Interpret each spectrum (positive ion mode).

{"title": "F1", "pepmass": 429.3736, "ms2": [[149.0970, 12, "C10H13O+"], [163.1123, 14, "C11H15O+"], [165.0918, 21, "C10H13O2+"], [177.0902, 12, "C11H13O2+"], [179.1070, 8, "C11H15O2+"], [191.1083, 8], [205.1223, 13, "C13H17O2+"], [303.2332, 7, "C20H31O2+ loss of C9H18"], [427.2897, 7], [429.3732, 100, "C29H49O2+ precursor"]]}
Composition C29H49O2+; not identified further. This scan alone may not settle the call. tR 759 s.

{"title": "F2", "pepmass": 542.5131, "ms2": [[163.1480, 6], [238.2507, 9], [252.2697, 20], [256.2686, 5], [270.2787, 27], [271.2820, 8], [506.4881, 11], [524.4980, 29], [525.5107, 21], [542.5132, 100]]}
Composition C33H68NO4+; not identified further. tR 760 s.

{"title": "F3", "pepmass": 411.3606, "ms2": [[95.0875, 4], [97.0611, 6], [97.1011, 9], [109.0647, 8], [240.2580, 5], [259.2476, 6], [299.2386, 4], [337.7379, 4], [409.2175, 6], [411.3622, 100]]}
Ion formula probably C29H47O+. This scan alone may not settle the call. tR 781 s.

{"title": "F4", "pepmass": 453.3325, "ms2": [[187.0361, 52, "C9H8NaO3+"], [188.0412, 3], [205.0457, 2], [207.7647, 1], [398.2914, 2], [419.7300, 2], [431.2498, 1], [437.2618, 1], [451.3527, 2], [453.3337, 100, "C28H46NaO3+ precursor"]]}
Ion formula probably C28H46NaO3+. Another ion of the same compound would help confirm this. tR 769 s.

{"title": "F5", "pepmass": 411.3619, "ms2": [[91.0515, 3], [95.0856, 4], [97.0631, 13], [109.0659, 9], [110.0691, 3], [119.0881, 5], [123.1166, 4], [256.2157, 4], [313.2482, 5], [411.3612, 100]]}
Ion formula probably C29H47O+. This scan alone may not settle the call. tR 782 s.

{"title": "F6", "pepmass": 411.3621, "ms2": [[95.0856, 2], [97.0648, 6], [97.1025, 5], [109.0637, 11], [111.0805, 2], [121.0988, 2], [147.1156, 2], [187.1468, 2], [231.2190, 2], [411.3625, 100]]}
Ion formula probably C29H47O+. This scan alone may not settle the call. tR 783 s.

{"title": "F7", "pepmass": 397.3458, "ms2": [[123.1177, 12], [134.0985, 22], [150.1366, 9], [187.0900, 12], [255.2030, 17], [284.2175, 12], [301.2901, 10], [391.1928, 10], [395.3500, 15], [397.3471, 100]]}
Ion formula probably C28H45O+. This scan alone may not settle the call. tR 759 s.

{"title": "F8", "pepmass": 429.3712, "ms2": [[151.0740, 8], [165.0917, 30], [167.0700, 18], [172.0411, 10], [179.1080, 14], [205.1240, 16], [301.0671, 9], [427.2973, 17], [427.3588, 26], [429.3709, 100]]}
Composition C29H49O2+; not identified further. This scan alone may not settle the call. tR 758 s.

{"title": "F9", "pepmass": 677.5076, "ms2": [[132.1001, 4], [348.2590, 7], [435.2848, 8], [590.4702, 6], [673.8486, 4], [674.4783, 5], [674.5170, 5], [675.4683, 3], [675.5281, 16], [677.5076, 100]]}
Ion formula probably C37H70N2NaO7+. Another ion of the same compound would help confirm this. tR 786 s.

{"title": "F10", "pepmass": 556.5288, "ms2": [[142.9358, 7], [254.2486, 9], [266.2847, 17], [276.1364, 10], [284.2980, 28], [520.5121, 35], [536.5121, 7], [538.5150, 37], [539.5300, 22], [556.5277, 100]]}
Composition C34H70NO4+; not identified further. tR 791 s.

{"title": "F11", "pepmass": 556.5269, "ms2": [[266.2821, 16], [276.1339, 8], [284.2956, 18, "C18H38NO+"], [310.2685, 4], [520.5078, 6, "C34H66NO2+ loss of 2 H2O"], [521.5149, 5], [536.5026, 5], [538.5202, 38, "C34H68NO3+ loss of H2O"], [539.5238, 9], [556.5298, 100, "C34H70NO4+ precursor"]]}
Likely formula C34H69NO4 ([M+H]+, ion C34H70NO4+). This scan alone may not settle the call. tR 788 s.

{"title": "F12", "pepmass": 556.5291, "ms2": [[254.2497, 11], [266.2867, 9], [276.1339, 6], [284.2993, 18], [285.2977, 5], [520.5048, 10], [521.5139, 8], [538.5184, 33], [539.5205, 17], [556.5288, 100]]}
Composition C34H70NO4+; not identified further. This scan alone may not settle the call. tR 789 s.

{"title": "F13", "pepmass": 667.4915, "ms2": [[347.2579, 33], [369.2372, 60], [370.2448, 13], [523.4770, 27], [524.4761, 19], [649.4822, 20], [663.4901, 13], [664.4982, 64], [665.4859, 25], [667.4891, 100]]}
Ion formula probably C40H68NaO6+. Another ion of the same compound would help confirm this. tR 771 s.

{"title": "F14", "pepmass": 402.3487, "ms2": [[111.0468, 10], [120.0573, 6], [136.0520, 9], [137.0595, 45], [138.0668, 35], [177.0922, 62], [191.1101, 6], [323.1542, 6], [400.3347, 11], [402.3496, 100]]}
No confident formula. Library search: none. tR 768 s.

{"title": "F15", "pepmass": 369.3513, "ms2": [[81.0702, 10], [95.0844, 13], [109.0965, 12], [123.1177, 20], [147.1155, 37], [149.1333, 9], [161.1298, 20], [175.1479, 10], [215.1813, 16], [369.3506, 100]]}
Composition C27H45+; not identified further. tR 794 s.

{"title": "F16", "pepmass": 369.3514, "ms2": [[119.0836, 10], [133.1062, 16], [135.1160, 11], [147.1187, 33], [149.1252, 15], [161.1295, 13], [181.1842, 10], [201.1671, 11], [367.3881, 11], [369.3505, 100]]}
Composition C27H45+; not identified further. tR 793 s.

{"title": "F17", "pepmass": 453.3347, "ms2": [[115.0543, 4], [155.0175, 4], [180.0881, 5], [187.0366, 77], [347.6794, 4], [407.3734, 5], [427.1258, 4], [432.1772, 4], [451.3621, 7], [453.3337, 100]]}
Ion formula probably C30H45O3+. This scan alone may not settle the call. tR 765 s.

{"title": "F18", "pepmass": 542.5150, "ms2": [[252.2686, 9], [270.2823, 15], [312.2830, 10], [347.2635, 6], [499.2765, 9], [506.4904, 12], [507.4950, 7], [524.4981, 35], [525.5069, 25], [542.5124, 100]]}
Composition C33H68NO4+; not identified further. tR 761 s.

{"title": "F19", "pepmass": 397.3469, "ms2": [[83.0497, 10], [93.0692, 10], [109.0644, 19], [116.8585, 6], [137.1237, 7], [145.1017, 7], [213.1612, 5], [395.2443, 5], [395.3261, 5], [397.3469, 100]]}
Ion formula probably C28H45O+. tR 757 s.

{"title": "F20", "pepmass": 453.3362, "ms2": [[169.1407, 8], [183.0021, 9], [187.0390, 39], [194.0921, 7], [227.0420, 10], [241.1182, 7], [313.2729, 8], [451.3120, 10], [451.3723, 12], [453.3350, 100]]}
Ion formula probably C30H45O3+. tR 754 s.

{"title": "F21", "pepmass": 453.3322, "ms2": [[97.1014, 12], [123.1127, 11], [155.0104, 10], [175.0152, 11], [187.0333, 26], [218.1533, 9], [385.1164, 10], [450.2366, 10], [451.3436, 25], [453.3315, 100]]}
By mass alone: 97.1014 C7H13+. No confident formula. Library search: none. tR 757 s.

{"title": "F22", "pepmass": 453.3334, "ms2": [[187.0361, 42, "C9H8NaO3+"], [188.0394, 4], [205.0486, 2], [453.3336, 100, "C28H46NaO3+ precursor"]]}
Ion formula probably C28H46NaO3+. tR 773 s.
Ranked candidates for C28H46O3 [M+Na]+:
Cc1c(O)cc2c(c1C=O)OC(C)(CCCC(C)CCCC(C)CCCC(C)C)CC2, p=0.11
Cc1cc(O)c(C=O)c2c1OC(C)(CCCC(C)CCCC(C)CCCC(C)C)CC2, p=0.10
CC(=O)c1c(O)ccc2c1OC(C)(CCCC(C)CCCC(C)CCCC(C)C)CC2, p=0.06
CC(=O)c1cc2c(cc1O)OC(C)(CCCC(C)CCCC(C)CCCC(C)C)CC2, p=0.04
none of these, p=0.69

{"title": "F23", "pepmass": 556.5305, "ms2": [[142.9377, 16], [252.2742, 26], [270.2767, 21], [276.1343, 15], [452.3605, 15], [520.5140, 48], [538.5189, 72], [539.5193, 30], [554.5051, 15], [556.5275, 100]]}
Ion formula probably C34H70NO4+. tR 782 s.

{"title": "F24", "pepmass": 542.5146, "ms2": [[216.1349, 8], [252.2708, 13], [265.1037, 4], [270.2793, 25, "C17H36NO+"], [284.2938, 7, "C18H38NO+"], [443.4794, 4], [506.4883, 13], [524.5043, 37, "C33H66NO3+ loss of H2O"], [525.5047, 13], [542.5159, 100, "C33H68NO4+ precursor"]]}
Likely formula C33H67NO4 ([M+H]+, ion C33H68NO4+). tR 759 s.

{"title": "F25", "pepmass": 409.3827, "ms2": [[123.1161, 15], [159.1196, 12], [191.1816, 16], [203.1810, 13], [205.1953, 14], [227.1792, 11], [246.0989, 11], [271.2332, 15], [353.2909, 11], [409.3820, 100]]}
Ion formula probably C30H49+. tR 758 s.

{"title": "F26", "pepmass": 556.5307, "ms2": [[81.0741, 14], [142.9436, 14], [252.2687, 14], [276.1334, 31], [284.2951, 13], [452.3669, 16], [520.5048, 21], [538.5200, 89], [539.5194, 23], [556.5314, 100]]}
Composition C34H70NO4+; not identified further. tR 783 s.

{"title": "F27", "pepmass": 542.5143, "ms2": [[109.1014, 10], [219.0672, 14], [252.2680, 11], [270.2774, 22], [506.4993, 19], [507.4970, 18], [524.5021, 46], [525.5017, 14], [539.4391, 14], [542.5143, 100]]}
Likely formula C33H67NO4 ([M+H]+, ion C33H68NO4+). tR 767 s.

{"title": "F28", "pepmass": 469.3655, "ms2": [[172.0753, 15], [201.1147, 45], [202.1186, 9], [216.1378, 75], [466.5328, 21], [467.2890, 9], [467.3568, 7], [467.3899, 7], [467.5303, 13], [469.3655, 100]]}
No confident formula. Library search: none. tR 762 s.

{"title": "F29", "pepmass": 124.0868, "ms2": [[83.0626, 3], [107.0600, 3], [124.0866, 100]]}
Composition C6H10N3+; not identified further. This scan alone may not settle the call. tR 785 s.

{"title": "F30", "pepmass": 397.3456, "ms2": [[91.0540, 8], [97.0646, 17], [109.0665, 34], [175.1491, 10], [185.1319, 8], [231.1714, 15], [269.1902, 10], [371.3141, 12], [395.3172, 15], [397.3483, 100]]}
Ion formula probably C28H45O+. tR 756 s.

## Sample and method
Organism: Mus musculus
Instrument: maXis
Material: feces
Health: no IgA
Treatment: normal chow diet
Strain: FVB
Time: 4 months
Method: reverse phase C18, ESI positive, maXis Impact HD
Extract: ethanol-water (9:1)
Antibiotics: none
Project: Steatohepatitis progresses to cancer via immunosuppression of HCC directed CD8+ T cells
